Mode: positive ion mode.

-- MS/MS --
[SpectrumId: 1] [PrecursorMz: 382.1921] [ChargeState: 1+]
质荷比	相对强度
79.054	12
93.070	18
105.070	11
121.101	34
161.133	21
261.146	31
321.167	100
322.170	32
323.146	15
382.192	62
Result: C18H30NaO7+; most likely C18H30O7 as [M+Na]+. No structure assigned. What was isolated is the M+1 isotope of that ion. (p = 0.84). tR 4.8 min.

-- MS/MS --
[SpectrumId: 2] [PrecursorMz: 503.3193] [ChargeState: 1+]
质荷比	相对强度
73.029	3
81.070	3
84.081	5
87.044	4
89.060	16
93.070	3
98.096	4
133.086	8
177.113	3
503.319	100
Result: Fragments with one fitting formula: 98.096 C6H12N+, 93.070 C7H9+, 89.060 C4H9O2+, 87.044 C4H7O2+, 84.081 C5H10N+, 81.070 C6H9+, 73.029 C3H5O2+. tR 4.7 min.

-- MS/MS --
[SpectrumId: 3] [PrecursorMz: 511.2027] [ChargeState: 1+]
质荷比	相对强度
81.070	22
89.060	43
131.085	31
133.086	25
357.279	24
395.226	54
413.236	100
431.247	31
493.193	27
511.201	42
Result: Mass differences fit H2O to 493.193, SO3 to 431.247. Fragments with one fitting formula: 131.085 C10H11+, 89.060 C4H9O2+, 81.070 C6H9+. tR 4.6 min.

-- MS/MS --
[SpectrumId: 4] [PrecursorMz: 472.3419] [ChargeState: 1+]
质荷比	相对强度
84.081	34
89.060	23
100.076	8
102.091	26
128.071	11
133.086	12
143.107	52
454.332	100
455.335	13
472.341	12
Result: Tentative composition C29H46NO4+. A better scan would help confirm this. (p = 0.80). tR 4.8 min.
Fragment ions: m/z 84.081 C5H10N+ | m/z 100.076 C5H10NO+ | m/z 102.091 C5H12NO+ | m/z 128.071 C6H10NO2+ | m/z 143.107 C8H15O2+ | m/z 454.332 C29H44NO3+ (loss of H2O) | m/z 472.341 C29H46NO4+ precursor

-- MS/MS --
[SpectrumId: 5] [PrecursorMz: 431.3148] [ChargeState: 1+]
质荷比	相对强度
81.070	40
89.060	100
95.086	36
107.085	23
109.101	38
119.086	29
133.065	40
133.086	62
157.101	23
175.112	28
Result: Fragments with one fitting formula: 157.101 C12H13+, 119.086 C9H11+, 109.101 C8H13+, 107.085 C8H11+, 95.086 C7H11+, 89.060 C4H9O2+, 81.070 C6H9+. tR 4.8 min.

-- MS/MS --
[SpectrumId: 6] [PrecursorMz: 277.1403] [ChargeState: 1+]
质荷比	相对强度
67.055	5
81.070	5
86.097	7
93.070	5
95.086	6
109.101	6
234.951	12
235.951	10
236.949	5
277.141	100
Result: Fragments with one fitting formula: 109.101 C8H13+, 95.086 C7H11+, 93.070 C7H9+, 86.097 C5H12N+, 81.070 C6H9+, 67.055 C5H7+. tR 4.7 min.

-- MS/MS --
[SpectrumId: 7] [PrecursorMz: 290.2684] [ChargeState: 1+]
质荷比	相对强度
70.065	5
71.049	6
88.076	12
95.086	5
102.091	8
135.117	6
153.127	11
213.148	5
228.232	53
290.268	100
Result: [M+H]+ of C16H35NO3; probably 2-[decyl-[2-(2-hydroxyethoxy)ethyl]amino]ethanol, CCCCCCCCCCN(CCO)CCOCCO or a near isomer. (p = 0.73). tR 4.7 min.
Chance of each structure for C16H35NO3 [M+H]+: 2-[decyl-[2-(2-hydroxyethoxy)ethyl]amino]ethanol, CCCCCCCCCCN(CCO)CCOCCO: 0.73 | other: 0.27
Fragment ions: m/z 70.065 C4H8N+ | m/z 71.049 C4H7O+ | m/z 88.076 C4H10NO+ | m/z 95.086 C7H11+ | m/z 102.091 C5H12NO+ | m/z 135.117 C10H15+ | m/z 153.127 C10H17O+ | m/z 228.232 C14H30NO+ (loss of C2H6O2) | m/z 290.268 C16H36NO3+ precursor

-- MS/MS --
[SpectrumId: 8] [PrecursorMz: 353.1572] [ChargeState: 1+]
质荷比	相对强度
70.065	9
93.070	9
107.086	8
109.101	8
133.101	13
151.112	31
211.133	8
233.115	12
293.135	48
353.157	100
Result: Mass differences fit C2H4O2 to 293.135. Fragments with one fitting formula: 151.112 C10H15O+, 109.101 C8H13+, 107.086 C8H11+, 93.070 C7H9+, 70.065 C4H8N+. tR 4.7 min.

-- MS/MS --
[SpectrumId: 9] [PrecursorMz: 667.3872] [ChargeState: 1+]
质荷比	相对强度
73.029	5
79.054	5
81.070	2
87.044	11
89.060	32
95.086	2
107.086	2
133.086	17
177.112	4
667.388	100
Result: [M+Na]+ of C30H60O14; best candidate, uncertain: CCCCCC(=O)OCCOCCOCCOCCOCCOCCOCCOCCOCCOCCOCCOCCO. This ion alone may not settle the call. (p = 0.56). tR 4.6 min.
Fragment ions: m/z 73.029 C3H5O2+ | m/z 79.054 C6H7+ | m/z 81.070 C6H9+ | m/z 87.044 C4H7O2+ | m/z 89.060 C4H9O2+ | m/z 95.086 C7H11+ | m/z 107.086 C8H11+ | m/z 177.112 C8H17O4+ | m/z 667.388 C30H60NaO14+ precursor

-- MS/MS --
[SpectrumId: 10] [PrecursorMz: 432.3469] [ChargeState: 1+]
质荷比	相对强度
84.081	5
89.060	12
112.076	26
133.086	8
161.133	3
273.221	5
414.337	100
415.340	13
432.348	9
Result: [M+H]+ of C27H45NO3; a weak lead is CC1CNC2C(C)C3C(CC4C5CCC6CC(O)CCC6(C)C5CCC43C)OC2(O)C1 or something close to it. (p = 0.51). tR 4.7 min.
Chance of each structure for C27H45NO3 [M+H]+: CC1CNC2C(C)C3C(CC4C5CCC6CC(O)CCC6(C)C5CCC43C)OC2(O)C1: 0.35 | CC1CNC2(CC1O)OC1CC3C4CCC5CC(O)CCC5(C)C4CCC3(C)C1C2C: 0.06 | Peimine, CC1CCC2N(C1)CC1C3CC4C(CC(O)C5CC(O)CCC54C)C3CCC1C2(C)O: 0.03 | other: 0.56
Fragment ions: m/z 84.081 C5H10N+ | m/z 112.076 C6H10NO+ | m/z 273.221 C19H29O+ | m/z 414.337 C27H44NO2+ (loss of H2O) | m/z 432.348 C27H46NO3+ precursor

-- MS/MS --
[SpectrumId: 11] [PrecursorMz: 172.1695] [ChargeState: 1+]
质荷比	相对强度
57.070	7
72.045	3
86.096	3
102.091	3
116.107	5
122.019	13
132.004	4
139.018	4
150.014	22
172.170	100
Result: C10H22NO+; most likely C10H21NO as [M+H]+. No structure assigned. tR 4.6 min.

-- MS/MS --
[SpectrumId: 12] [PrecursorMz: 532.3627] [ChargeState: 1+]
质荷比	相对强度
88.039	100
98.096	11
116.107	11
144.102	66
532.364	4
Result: Tentative formulas, best first: C31H50NO6+, score 0.90. Assuming C31H50NO6+: main product ions: 144.102 C7H14NO2+, 116.107 C6H14NO+, 98.096 C6H12N+, 88.039 C3H6NO2+. tR 4.6 min.

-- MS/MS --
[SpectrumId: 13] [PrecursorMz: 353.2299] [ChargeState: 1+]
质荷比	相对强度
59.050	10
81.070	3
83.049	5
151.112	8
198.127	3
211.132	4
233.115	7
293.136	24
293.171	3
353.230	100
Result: C18H34NaO5+; most likely C18H34O5 as [M+Na]+. No structure assigned. tR 4.7 min.

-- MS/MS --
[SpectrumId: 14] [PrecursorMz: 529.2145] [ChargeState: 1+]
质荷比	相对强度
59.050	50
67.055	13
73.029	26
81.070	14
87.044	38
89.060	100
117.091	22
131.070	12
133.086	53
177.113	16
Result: Tentative formulas, best first: C21H37O15+, score 0.66; C20H38N2O12P+, score 0.13. If right, neutral C21H36O15, [M+H]+. Assuming C21H37O15+: assigned ions: 177.113 C8H17O4+, 131.070 C6H11O3+, 117.091 C6H13O2+, 89.060 C4H9O2+, 87.044 C4H7O2+, 81.070 C6H9+, 73.029 C3H5O2+, 67.055 C5H7+, 59.050 C3H7O+. tR 4.6 min.

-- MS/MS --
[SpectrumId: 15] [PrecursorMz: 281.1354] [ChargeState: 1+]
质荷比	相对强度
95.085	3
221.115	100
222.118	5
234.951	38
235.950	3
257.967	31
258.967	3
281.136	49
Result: Reads as metal adduct ion. (p = 0.56). tR 4.7 min.

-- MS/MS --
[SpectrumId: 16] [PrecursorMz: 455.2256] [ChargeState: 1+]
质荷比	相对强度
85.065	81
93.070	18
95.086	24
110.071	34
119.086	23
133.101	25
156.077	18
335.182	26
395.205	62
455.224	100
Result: C21H36NaO9+; most likely C21H36O9 as [M+Na]+. No structure assigned. (p = 0.77). tR 4.7 min.
Fragment ions: m/z 85.065 C5H9O+ | m/z 93.070 C7H9+ | m/z 95.086 C7H11+ | m/z 119.086 C9H11+ | m/z 335.182 C17H28NaO5+ | m/z 395.205 C19H32NaO7+ (loss of C2H4O2) | m/z 455.224 C21H36NaO9+ precursor

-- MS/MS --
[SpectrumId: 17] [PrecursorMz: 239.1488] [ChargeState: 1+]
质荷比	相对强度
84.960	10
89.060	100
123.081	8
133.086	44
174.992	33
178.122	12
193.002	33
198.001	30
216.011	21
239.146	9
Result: C10H23O6+; most likely C10H22O6 as [M+H]+. No structure assigned. (p = 0.88). tR 4.7 min.
Chance of each structure for C10H22O6 [M+H]+: pentaethylene glycol, OCCOCCOCCOCCOCCO: 0.43 | other: 0.57
Fragment ions: m/z 89.060 C4H9O2+ | m/z 123.081 C8H11O+ | m/z 239.146 C10H23O6+ precursor

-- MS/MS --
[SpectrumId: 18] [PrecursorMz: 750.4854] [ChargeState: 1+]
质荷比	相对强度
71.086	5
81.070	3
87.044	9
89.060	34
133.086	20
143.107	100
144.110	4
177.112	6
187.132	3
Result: C34H72NO16+; most likely C34H68O16 as [M+NH4]+. No structure assigned. (p = 0.88). tR 4.7 min.
Chance of each structure for C34H68O16 [M+NH4]+: CCCCCC(=O)OCCOCCOCCOCCOCCOCCOCCOCCOCCOCCOCCOCCOCCOCCO (in silico): 0.20 | other: 0.80
Fragment ions: m/z 71.086 C5H11+ | m/z 87.044 C4H7O2+ | m/z 89.060 C4H9O2+ | m/z 143.107 C8H15O2+ | m/z 177.112 C8H17O4+

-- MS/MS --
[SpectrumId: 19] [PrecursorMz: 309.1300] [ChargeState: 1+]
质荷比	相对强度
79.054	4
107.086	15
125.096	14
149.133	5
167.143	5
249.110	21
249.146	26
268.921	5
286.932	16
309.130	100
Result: C14H22NaO6+; most likely C14H22O6 as [M+Na]+. No structure assigned. A better scan would help confirm this. (p = 0.72). tR 4.8 min.
Fragment ions: m/z 79.054 C6H7+ | m/z 107.086 C8H11+ | m/z 125.096 C8H13O+ | m/z 149.133 C11H17+ | m/z 167.143 C11H19O+ | m/z 249.110 C12H18NaO4+ (loss of C2H4O2) | m/z 309.130 C14H22NaO6+ precursor

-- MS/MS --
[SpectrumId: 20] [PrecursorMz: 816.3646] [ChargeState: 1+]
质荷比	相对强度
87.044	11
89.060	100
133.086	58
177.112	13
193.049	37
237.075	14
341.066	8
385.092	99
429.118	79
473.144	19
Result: C38H58NO18+; most likely C38H54O18 as [M+NH4]+. No structure assigned. (p = 0.78). tR 4.8 min.
Fragment ions: m/z 87.044 C4H7O2+ | m/z 89.060 C4H9O2+ | m/z 177.112 C8H17O4+ | m/z 193.049 C10H9O4+ | m/z 237.075 C12H13O5+ | m/z 341.066 C18H13O7+ | m/z 385.092 C20H17O8+ | m/z 429.118 C22H21O9+

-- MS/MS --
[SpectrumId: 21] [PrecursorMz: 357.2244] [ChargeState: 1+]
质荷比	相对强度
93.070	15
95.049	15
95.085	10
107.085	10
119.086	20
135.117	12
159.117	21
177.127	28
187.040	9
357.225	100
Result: Fragments with one fitting formula: 159.117 C12H15+, 135.117 C10H15+, 119.086 C9H11+, 107.085 C8H11+, 95.085 C7H11+, 95.049 C6H7O+, 93.070 C7H9+. tR 4.8 min.

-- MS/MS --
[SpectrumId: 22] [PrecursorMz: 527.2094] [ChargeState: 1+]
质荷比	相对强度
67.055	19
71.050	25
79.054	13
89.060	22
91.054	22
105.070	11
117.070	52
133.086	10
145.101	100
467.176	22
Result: Fragments with one fitting formula: 145.101 C11H13+, 117.070 C9H9+, 105.070 C8H9+, 91.054 C7H7+, 89.060 C4H9O2+, 79.054 C6H7+. Tentative formulas, best first: C20H35N2O14+, score 0.11. tR 4.8 min.

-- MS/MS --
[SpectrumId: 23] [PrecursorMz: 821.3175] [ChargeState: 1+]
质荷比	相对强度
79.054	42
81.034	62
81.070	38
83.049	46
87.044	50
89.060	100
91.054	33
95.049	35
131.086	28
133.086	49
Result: C38H54NaO18+; most likely C38H54O18 as [M+Na]+. No structure assigned. This ion alone may not settle the call. (p = 0.71). tR 4.8 min.
Fragment ions: m/z 79.054 C6H7+ | m/z 81.034 C5H5O+ | m/z 81.070 C6H9+ | m/z 83.049 C5H7O+ | m/z 87.044 C4H7O2+ | m/z 89.060 C4H9O2+ | m/z 91.054 C7H7+ | m/z 95.049 C6H7O+ | m/z 131.086 C10H11+

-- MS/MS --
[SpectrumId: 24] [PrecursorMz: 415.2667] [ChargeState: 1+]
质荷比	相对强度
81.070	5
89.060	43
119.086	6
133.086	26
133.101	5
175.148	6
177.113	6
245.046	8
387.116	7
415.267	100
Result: Fragments with one fitting formula: 119.086 C9H11+, 89.060 C4H9O2+, 81.070 C6H9+. Tentative formulas, best first: C22H39O7+, score 0.09. tR 4.8 min.

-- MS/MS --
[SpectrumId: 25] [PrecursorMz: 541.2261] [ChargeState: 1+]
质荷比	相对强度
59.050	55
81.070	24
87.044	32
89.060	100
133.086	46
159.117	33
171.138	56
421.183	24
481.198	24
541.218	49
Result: Fragments with one fitting formula: 159.117 C12H15+, 89.060 C4H9O2+, 87.044 C4H7O2+, 81.070 C6H9+, 59.050 C3H7O+. tR 4.8 min.

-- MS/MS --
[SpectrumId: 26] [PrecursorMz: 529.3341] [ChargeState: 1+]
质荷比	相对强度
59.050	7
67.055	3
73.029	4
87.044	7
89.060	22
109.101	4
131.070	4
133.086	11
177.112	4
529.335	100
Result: Fragments with one fitting formula: 131.070 C6H11O3+, 109.101 C8H13+, 89.060 C4H9O2+, 87.044 C4H7O2+, 73.029 C3H5O2+, 67.055 C5H7+, 59.050 C3H7O+. Tentative formulas, best first: C28H49O9+, score 0.13; C26H50NaO9+, score 0.13. tR 4.6 min.

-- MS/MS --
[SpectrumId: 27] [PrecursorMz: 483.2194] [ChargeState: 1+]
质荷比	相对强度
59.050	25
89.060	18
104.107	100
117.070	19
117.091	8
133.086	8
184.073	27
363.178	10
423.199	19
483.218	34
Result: Tentative composition C22H36NaO10+. A better scan would help confirm this. (p = 0.74). tR 4.6 min.
Fragment ions: m/z 59.050 C3H7O+ | m/z 89.060 C4H9O2+ | m/z 117.070 C9H9+ | m/z 117.091 C6H13O2+ | m/z 184.073 C9H12O4+• | m/z 423.199 C20H32NaO8+ (loss of C2H4O2) | m/z 483.218 C22H36NaO10+ precursor

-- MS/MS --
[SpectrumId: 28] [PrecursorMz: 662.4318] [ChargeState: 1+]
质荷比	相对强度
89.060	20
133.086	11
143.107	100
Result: Likely CCCCCC(=O)OCCOCCOCCOCCOCCOCCOCCOCCOCCOCCOCCOCCO (C30H60O14, [M+NH4]+). Class: Fatty Acyls. (p = 0.74). tR 4.6 min.
Chance of each structure for C30H60O14 [M+NH4]+: CCCCCC(=O)OCCOCCOCCOCCOCCOCCOCCOCCOCCOCCOCCOCCO: 0.74 | other: 0.26
Fragment ions: m/z 89.060 C4H9O2+ | m/z 143.107 C8H15O2+

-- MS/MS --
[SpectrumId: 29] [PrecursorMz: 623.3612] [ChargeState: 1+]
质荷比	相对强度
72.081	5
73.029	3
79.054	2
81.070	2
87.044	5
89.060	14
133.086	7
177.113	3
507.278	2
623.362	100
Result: C28H56NaO13+; most likely C28H56O13 as [M+Na]+. No structure assigned. This ion alone may not settle the call. (p = 0.71). tR 4.6 min.
Fragment ions: m/z 73.029 C3H5O2+ | m/z 79.054 C6H7+ | m/z 81.070 C6H9+ | m/z 87.044 C4H7O2+ | m/z 89.060 C4H9O2+ | m/z 177.113 C8H17O4+ | m/z 507.278 C22H44NaO11+ | m/z 623.362 C28H56NaO13+ precursor

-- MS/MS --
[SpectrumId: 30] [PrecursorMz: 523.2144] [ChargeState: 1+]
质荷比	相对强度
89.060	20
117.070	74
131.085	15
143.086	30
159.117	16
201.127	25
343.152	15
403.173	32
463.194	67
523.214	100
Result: Mass differences fit C2H4O2 to 463.194, C6H12O6 to 343.152. Fragments with one fitting formula: 159.117 C12H15+, 143.086 C11H11+, 131.085 C10H11+, 117.070 C9H9+, 89.060 C4H9O2+. Tentative formulas, best first: C21H35N2O13+, score 0.39. tR 4.7 min.

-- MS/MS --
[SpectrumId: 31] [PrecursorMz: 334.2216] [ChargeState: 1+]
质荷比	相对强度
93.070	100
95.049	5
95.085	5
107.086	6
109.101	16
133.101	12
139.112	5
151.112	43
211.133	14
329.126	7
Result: C16H32NO6+; most likely C16H28O6 as [M+NH4]+. No structure assigned. (p = 0.78). tR 4.7 min.
Fragment ions: m/z 93.070 C7H9+ | m/z 95.049 C6H7O+ | m/z 95.085 C7H11+ | m/z 107.086 C8H11+ | m/z 109.101 C8H13+ | m/z 139.112 C9H15O+ | m/z 151.112 C10H15O+

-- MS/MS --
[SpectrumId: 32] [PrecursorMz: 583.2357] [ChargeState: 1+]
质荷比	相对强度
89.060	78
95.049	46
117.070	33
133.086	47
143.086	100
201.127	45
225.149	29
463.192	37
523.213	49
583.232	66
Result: Mass differences fit C2H4O2 to 523.213. Tentative formulas, best first: C32H39O8S+, score 0.61; C26H40NaO13+, score 0.09. If right, neutral C32H38O8S, [M+H]+. Assuming C32H39O8S+: fragments: 523.213 C30H35O6S+, 225.149 C13H21O3+, 201.127 C14H17O+, 143.086 C11H11+, 117.070 C9H9+, 95.049 C6H7O+. tR 4.7 min.

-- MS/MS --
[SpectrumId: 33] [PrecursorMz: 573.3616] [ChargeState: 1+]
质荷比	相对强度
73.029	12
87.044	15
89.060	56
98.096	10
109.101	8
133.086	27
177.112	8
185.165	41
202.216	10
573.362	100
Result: Tentative composition C30H53O10+. The call may need more than this one scan. (p = 0.59). tR 4.7 min.
Fragment ions: m/z 73.029 C3H5O2+ | m/z 87.044 C4H7O2+ | m/z 89.060 C4H9O2+ | m/z 109.101 C8H13+ | m/z 177.112 C8H17O4+ | m/z 573.362 C30H53O10+ precursor

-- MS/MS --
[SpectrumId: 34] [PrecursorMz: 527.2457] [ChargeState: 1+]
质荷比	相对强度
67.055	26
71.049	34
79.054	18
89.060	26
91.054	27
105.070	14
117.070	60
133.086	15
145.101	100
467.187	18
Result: Fragments with one fitting formula: 145.101 C11H13+, 117.070 C9H9+, 105.070 C8H9+, 91.054 C7H7+, 89.060 C4H9O2+, 79.054 C6H7+, 71.049 C4H7O+, 67.055 C5H7+. Tentative formulas, best first: C24H40NaO11+, score 0.35. tR 4.8 min.

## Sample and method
Organism: Homo sapiens
MS platform: Q Exactive
Study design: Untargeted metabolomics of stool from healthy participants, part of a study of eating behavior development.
Extract: ethanol-water (9:1)
Clinical group: healthy
Material: stool
Method: C18 RP-UHPLC, Q Exactive, positive mode
Dataset: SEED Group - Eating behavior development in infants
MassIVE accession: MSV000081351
